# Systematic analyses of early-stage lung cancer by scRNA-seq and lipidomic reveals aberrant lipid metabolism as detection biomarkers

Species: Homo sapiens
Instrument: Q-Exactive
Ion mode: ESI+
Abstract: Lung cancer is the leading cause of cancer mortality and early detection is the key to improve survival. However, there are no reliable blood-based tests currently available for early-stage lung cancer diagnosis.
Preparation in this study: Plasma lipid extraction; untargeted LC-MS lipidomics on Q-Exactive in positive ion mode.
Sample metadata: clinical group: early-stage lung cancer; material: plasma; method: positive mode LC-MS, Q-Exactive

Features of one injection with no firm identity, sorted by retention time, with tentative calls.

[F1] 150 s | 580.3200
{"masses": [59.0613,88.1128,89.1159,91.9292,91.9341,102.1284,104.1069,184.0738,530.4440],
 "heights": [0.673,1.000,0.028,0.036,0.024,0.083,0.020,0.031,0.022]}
Fragments with one fitting formula: 102.1284 C6H16N+, 88.1128 C5H14N+, 59.0613 C2H7N2+. Formula: undetermined. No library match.

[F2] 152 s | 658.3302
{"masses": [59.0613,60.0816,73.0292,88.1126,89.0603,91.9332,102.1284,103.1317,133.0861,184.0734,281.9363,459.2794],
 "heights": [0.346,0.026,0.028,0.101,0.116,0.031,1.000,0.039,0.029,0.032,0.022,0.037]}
Fragments with one fitting formula: 102.1284 C6H16N+, 89.0603 C4H9O2+, 88.1126 C5H14N+, 59.0613 C2H7N2+. Formula: undetermined. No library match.

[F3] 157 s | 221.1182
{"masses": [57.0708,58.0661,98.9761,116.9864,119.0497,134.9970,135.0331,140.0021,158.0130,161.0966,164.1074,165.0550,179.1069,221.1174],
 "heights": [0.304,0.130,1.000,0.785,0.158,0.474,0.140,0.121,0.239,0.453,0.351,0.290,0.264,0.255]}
Likely formula C13H16O3 ([M+H]+, ion C13H17O3+). Much of the strong signal is not assigned to this ion.
